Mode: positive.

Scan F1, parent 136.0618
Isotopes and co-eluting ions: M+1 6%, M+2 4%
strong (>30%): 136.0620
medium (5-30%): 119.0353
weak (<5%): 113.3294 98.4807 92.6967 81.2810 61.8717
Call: The ion is C5H6N5+. A better scan would help confirm this. Retention time: 884 s. CE 53.

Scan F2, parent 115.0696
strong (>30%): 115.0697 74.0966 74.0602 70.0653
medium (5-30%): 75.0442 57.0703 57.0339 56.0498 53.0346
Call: Best ion formula, uncertain: C4H8N3O+. What was isolated is the M+1 isotope of that ion. Retention time: 884 s. CE 53.

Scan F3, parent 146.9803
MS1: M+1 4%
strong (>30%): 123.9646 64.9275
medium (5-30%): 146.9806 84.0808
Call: Reads as inorganic or metal-containing ion. Retention time: 887 s. CE 53.

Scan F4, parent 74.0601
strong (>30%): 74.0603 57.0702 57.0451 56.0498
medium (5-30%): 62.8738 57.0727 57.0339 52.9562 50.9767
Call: The ion is C3H8NO+. A better scan would help confirm this. The spectrum may be mixed. Retention time: 887 s. CE 53.

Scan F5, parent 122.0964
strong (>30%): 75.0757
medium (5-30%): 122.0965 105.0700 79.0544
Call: The ion is C8H12N+. Some main peaks are unassigned, so the spectrum may be mixed. The spectrum may be mixed. Retention time: 887 s. CE 53.

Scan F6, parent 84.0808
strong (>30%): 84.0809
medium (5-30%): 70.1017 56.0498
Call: The ion is C5H10N+. A better scan would help confirm this. The spectrum may be mixed. Retention time: 887 s. CE 53.
Annotated peaks: 84.0809 C5H10N+ (precursor); 56.0498 C3H6N+

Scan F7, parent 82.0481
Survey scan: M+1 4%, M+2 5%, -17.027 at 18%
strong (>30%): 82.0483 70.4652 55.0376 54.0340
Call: The ion is C4H5N2+. What was isolated is the M+1 isotope of that ion. Retention time: 890 s. CE 53.

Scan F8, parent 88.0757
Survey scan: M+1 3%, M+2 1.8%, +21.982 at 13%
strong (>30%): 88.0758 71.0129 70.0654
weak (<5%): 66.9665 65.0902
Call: Likely formula C4H9NO ([M+H]+, ion C4H10NO+). Retention time: 890 s. CE 53.
Annotated peaks: 88.0758 C4H10NO+ (precursor); 70.0654 C4H8N+
Ranked candidates for C4H9NO [M+H]+: 2-(1-Aziridinyl)ethanol, OCCN1CC1 (0.32); 2-aminobut-3-en-2-ol, C=CC(C)(N)O (0.06); (1-methylaziridin-2-yl)methanol, CN1CC1CO (0.05); something else (0.57)

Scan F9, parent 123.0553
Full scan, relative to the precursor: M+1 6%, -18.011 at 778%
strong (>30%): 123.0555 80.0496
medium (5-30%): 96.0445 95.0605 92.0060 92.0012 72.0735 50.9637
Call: Likely Nicotinamide, NC(=O)c1cccnc1 (C6H6N2O, [M+H]+). Retention time: 890 s. CE 53.
Annotated peaks: 123.0555 C6H7N2O+ (precursor); 96.0445 C5H6NO+; 95.0605 C5H7N2+; 80.0496 C5H6N+
Ranked candidates for C6H6N2O [M+H]+: Nicotinamide, NC(=O)c1cccnc1 (0.86); Isonicotinamide, NC(=O)c1ccncc1 (0.04); something else (0.10)

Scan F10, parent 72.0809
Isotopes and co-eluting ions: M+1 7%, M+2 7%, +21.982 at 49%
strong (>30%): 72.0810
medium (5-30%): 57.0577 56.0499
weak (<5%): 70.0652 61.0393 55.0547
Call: The ion is C4H10N+. Retention time: 890 s. CE 53.
Annotated peaks: 72.0810 C4H10N+ (precursor); 56.0499 C3H6N+; 55.0547 C4H7+

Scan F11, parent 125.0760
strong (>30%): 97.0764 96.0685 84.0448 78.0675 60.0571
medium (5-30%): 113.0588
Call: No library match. Formula: undetermined. Retention time: 891 s. CE 53.

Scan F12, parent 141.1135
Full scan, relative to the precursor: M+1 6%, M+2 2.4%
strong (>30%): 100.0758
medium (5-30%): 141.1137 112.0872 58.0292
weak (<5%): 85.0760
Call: The ion is C6H13N4+. Retention time: 893 s. CE 53.

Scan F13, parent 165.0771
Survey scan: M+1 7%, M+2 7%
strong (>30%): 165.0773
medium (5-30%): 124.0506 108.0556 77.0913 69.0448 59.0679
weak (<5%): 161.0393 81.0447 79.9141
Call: Best ion formula, uncertain: C7H9N4O+. Retention time: 893 s. CE 53.

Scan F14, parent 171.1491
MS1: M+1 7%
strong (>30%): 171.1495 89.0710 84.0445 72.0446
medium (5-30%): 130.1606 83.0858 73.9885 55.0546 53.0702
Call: [M+H]+ of C9H18N2O; best candidate, uncertain: 3-Cyclohexyl-1,1-dimethylurea, CN(C)C(=O)NC1CCCCC1. Retention time: 894 s. CE 53.
Annotated peaks: 171.1495 C9H19N2O+ (precursor); 89.0710 C3H9N2O+; 84.0445 C4H6NO+; 83.0858 C6H11+; 72.0446 C3H6NO+; 55.0546 C4H7+
Ranked candidates for C9H18N2O [M+H]+: 3-Cyclohexyl-1,1-dimethylurea, CN(C)C(=O)NC1CCCCC1 (0.59); N,N,4,4,6-pentamethyl-5,6-dihydro-1,3-oxazin-2-amine, CC1CC(C)(C)N=C(N(C)C)O1 (0.10); something else (0.31)

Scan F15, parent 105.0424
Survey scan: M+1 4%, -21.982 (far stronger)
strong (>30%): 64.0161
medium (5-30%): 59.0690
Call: Best ion formula, uncertain: C4H6N2Na+. Retention time: 896 s. CE 53.
Annotated peaks: 64.0161 C2H3NNa+

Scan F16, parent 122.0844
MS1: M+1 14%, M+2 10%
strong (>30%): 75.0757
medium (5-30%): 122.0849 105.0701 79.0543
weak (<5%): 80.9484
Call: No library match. Formula: undetermined. Retention time: 896 s. CE 53.

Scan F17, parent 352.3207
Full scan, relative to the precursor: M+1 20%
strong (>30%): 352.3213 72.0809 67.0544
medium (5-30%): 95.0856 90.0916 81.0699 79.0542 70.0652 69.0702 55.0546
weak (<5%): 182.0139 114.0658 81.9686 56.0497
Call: Tentatively 2-(dimethylamino)ethyl (9Z,12Z)-octadeca-9,12-dienoate, CCCCCC=CCC=CCCCCCCCC(=O)OCCN(C)C or a related isomer (C22H41NO2, [M+H]+). Retention time: 897 s. CE 53.
Annotated peaks: 352.3213 C22H42NO2+ (precursor); 95.0856 C7H11+; 90.0916 C4H12NO+; 81.0699 C6H9+; 79.0542 C6H7+; 72.0809 C4H10N+; 70.0652 C4H8N+; 69.0702 C5H9+; 67.0544 C5H7+; 56.0497 C3H6N+; 55.0546 C4H7+
Ranked candidates for C22H41NO2 [M+H]+: 2-(dimethylamino)ethyl (9Z,12Z)-octadeca-9,12-dienoate, CCCCCC=CCC=CCCCCCCCC(=O)OCCN(C)C (0.56); N-(1-hydroxybutan-2-yl)octadeca-9,12-dienamide, CCCCCC=CCC=CCCCCCCCC(=O)NC(CC)CO (0.05); something else (0.39)

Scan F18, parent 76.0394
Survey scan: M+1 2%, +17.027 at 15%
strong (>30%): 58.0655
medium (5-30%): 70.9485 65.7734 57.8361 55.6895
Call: The ion is C2H6NO2+. A better scan would help confirm this. Some main peaks are unassigned, so the spectrum may be mixed. Retention time: 897 s. CE 53.

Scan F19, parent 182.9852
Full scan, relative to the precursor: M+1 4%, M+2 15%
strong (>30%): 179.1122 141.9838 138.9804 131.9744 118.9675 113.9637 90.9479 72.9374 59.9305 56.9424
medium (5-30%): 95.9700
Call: Reads as inorganic or metal-containing ion. Retention time: 899 s. CE 53.

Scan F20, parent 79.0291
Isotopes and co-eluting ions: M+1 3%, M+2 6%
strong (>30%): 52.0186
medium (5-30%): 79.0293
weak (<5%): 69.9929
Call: Likely formula C4H2N2 ([M+H]+, ion C4H3N2+). A better scan would help confirm this. Retention time: 900 s. CE 53.
Annotated peaks: 79.0293 C4H3N2+ (precursor); 52.0186 C3H2N+
Ranked candidates for C4H2N2 [M+H]+: fumaronitrile, N#CC=CC#N (0.10); something else (0.90)

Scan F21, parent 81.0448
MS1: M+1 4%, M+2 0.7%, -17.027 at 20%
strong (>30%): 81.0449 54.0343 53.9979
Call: Likely formula C4H4N2 ([M+H]+, ion C4H5N2+). Retention time: 903 s. CE 53.
Annotated peaks: 81.0449 C4H5N2+ (precursor); 54.0343 C3H4N+
Ranked candidates for C4H4N2 [M+H]+: Pyrimidine, c1cncnc1 (0.29); Pyridazine, c1ccnnc1 (0.07); Pyrazine, c1cnccn1 (0.07); something else (0.57)

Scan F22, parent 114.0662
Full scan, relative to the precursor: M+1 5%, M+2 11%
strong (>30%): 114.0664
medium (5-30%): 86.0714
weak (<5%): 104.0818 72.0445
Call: Likely Creatinine, CN1CC(=O)NC1=N (C4H7N3O, [M+H]+). Retention time: 903 s. CE 53.
Annotated peaks: 114.0664 C4H8N3O+ (precursor); 86.0714 C3H8N3+; 72.0445 C3H6NO+
Ranked candidates: Creatinine, CN1CC(=O)NC1=N as [M+H]+ (0.71); Creatine, CN(CC(=O)O)C(=N)N as [M+H-H2O]+ (0.05); something else (0.24)

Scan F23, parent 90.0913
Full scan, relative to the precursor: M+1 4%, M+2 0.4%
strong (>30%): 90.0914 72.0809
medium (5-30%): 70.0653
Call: Likely Dimethylethanolamine, CN(C)CCO (C4H11NO, [M+H]+). Likely class: Organonitrogen compounds. Retention time: 903 s. CE 53.
Annotated peaks: 90.0914 C4H12NO+ (precursor); 72.0809 C4H10N+
Ranked candidates for C4H11NO [M+H]+: Dimethylethanolamine, CN(C)CCO (0.77); something else (0.23)

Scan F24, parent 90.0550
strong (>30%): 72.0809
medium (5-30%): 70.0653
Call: The ion is C3H8NO2+. Some main peaks are unassigned, so the spectrum may be mixed. The spectrum may be mixed. Retention time: 903 s. CE 53.

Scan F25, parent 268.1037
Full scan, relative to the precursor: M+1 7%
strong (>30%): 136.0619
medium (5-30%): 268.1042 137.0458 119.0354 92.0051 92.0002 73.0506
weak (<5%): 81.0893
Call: Likely Adenosine, Nc1ncnc2c1ncn2C1OC(CO)C(O)C1O (C10H13N5O4, [M+H]+). Likely class: Purine nucleosides. Retention time: 903 s. CE 53.
Annotated peaks: 268.1042 C10H14N5O4+ (precursor); 137.0458 C5H5N4O+; 136.0619 C5H6N5+ protonated adenine; 119.0354 C5H3N4+; 92.0002 C4N2O+•
Ranked candidates for C10H13N5O4 [M+H]+: Adenosine, Nc1ncnc2c1ncn2C1OC(CO)C(O)C1O (0.83); something else (0.17)

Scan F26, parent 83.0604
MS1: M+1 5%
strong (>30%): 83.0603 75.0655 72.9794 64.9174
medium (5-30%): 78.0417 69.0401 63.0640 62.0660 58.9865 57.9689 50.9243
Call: The ion is C4H7N2+. A better scan would help confirm this. Some main peaks are unassigned, so the spectrum may be mixed. Retention time: 906 s. CE 53.

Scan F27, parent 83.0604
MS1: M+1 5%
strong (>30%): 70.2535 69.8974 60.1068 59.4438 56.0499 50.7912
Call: The ion is C4H7N2+. A better scan would help confirm this. Some main peaks are unassigned, so the spectrum may be mixed. Retention time: 906 s. CE 53.

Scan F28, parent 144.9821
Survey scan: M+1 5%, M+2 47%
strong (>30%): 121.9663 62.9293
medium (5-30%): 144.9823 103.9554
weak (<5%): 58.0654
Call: Reads as inorganic or metal-containing ion. Retention time: 906 s. CE 53.

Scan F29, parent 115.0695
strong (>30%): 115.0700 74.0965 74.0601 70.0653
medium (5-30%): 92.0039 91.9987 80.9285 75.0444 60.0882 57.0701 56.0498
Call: The ion is C4H8N3O+. What was isolated is the M+1 isotope of that ion. Retention time: 906 s. CE 53.

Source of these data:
MS platform: Thermo Q Exactive Orbitrap
Run type: blank
Title: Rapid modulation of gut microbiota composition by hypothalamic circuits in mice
